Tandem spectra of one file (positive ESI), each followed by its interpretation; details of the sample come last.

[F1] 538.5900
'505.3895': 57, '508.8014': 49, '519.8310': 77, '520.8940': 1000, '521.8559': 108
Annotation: Ion formula probably C36H76NO+. A better scan would help confirm this. tR 3994 s.

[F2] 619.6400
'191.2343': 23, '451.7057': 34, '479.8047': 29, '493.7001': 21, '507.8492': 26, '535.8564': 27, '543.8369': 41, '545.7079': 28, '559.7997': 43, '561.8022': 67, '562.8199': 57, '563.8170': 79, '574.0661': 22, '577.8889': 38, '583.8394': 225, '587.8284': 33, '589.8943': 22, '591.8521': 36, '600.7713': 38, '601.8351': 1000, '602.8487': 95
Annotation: Composition C42H83O2+; not identified further. A better scan would help confirm this. tR 3998 s.

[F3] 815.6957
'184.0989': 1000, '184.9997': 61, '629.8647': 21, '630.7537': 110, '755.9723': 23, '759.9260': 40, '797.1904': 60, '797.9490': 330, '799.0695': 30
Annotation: Ion C47H96N2O6P+, likely [M+H]+ of C47H95N2O6P; structure open. A better scan would help confirm this. tR 4000 s.
Peak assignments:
- 184.9997 C7H6O4P+
- 184.0989 C12H12N2+•

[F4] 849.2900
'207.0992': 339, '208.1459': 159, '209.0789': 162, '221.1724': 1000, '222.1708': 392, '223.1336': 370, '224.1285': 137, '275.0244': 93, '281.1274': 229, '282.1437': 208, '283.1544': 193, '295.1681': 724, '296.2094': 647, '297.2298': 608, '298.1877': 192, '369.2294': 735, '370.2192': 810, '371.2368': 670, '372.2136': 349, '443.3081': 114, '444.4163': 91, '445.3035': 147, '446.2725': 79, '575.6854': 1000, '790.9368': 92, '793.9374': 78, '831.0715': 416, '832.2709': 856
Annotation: Reads as siloxane background ion. A better scan would help confirm this. tR 4003 s.

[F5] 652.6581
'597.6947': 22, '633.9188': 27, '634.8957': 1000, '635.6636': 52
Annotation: Composition C42H86NO3+; not identified further. A better scan would help confirm this. tR 4006 s.

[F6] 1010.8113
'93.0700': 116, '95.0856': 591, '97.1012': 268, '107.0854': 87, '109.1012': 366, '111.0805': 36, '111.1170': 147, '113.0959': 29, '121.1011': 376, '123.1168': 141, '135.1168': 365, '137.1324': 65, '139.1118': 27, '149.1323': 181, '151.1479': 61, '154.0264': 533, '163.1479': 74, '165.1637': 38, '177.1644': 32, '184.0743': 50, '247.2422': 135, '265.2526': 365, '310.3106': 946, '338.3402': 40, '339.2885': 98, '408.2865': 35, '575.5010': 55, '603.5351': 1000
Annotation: Ion C59H113NO9P+, likely [M+H]+ of C59H112NO9P; structure open. Class: Glycerophospholipids. tR 4006 s.
Peak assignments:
- 603.5351 C39H71O4+
- 575.5010 C37H67O4+
- 339.2885 C21H39O3+
- 338.3402 C22H44NO+
- 310.3106 C20H40NO+
- 265.2526 C18H33O+
- 247.2422 C18H31+
- 184.0743 C5H15NO4P+
- 163.1479 C12H19+
- 154.0264 C3H9NO4P+
- 151.1479 C11H19+
- 149.1323 C11H17+
- 137.1324 C10H17+
- 135.1168 C10H15+
- 123.1168 C9H15+
- 121.1011 C9H13+
- 111.1170 C8H15+
- 109.1012 C8H13+
- 107.0854 C8H11+
- 97.1012 C7H13+
- 95.0856 C7H11+
- 93.0700 C7H9+
Candidates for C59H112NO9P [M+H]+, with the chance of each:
- CCCCCCCCC=CCCCCCCCC(=O)OCC(COP(=O)(O)OCCNC(=O)CCCCCCCCCCCCCCCCC)OC(=O)CCCCCCCC=CCCCCCCCC, p=43%
- none of these, p=57%

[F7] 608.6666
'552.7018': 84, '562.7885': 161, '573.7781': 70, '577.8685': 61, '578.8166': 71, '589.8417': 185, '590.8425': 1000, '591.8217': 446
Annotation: Ion formula probably C41H86NO+. A better scan would help confirm this. tR 4007 s.

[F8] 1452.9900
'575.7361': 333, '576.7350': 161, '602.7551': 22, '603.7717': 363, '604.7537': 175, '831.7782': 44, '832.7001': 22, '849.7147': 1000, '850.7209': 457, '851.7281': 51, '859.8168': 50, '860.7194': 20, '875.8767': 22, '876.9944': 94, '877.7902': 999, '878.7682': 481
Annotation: Ion formula probably C79H146NaO17P2+. What was isolated is the M+1 isotope of that ion. tR 4008 s.

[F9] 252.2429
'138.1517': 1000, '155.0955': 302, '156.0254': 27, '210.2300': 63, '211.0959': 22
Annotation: Composition C15H30N3+; not identified further. A better scan would help confirm this. Some main peaks are unassigned, so the spectrum may be mixed. tR 4010 s.

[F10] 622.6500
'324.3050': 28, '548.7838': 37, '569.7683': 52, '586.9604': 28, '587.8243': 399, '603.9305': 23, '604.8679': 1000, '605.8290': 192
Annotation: Composition C41H84NO2+; not identified further. A better scan would help confirm this. tR 4011 s.

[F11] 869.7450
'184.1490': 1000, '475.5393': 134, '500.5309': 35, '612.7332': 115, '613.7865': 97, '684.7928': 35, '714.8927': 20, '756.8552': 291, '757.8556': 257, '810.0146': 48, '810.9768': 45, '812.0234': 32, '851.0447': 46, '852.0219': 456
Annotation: Ion formula probably C51H102N2O6P+. A better scan would help confirm this. Some main peaks are unassigned, so the spectrum may be mixed. tR 4012 s.

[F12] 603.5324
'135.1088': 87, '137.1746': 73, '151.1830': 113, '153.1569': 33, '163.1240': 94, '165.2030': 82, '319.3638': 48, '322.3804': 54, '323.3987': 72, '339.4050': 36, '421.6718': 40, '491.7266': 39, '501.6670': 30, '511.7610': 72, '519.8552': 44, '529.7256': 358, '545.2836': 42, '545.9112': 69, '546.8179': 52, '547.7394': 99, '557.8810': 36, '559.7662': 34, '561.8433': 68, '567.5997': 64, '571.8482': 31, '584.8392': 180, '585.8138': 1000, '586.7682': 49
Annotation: Composition C39H71O4+; not identified further. A better scan would help confirm this. tR 4015 s.

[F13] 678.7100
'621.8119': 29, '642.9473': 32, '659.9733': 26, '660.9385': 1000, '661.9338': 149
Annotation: Reads as inorganic or metal-containing ion. A better scan would help confirm this. tR 4017 s.

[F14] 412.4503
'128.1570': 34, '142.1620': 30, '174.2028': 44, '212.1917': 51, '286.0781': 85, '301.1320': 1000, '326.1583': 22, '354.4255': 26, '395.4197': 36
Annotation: Ion formula probably C27H58NO+. Some main peaks are unassigned, so the spectrum may be mixed. tR 4021 s.

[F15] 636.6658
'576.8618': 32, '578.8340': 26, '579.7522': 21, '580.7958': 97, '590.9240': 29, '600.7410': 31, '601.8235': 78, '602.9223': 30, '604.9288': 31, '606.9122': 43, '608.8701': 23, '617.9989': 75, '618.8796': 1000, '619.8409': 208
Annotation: Composition C42H86NO2+; not identified further. A better scan would help confirm this. tR 4022 s.

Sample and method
Source: Homo sapiens
Instrument: LTQ Orbitrap Velos
Preparation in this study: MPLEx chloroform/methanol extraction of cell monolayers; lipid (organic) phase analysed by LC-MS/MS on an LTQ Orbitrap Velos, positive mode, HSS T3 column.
Sample: method: lipidomics LC-MS/MS positive mode, HSS T3 column, LTQ Orbitrap Velos; treatment: mock infection; time: 24 h; material: primary human airway epithelial cells
Study: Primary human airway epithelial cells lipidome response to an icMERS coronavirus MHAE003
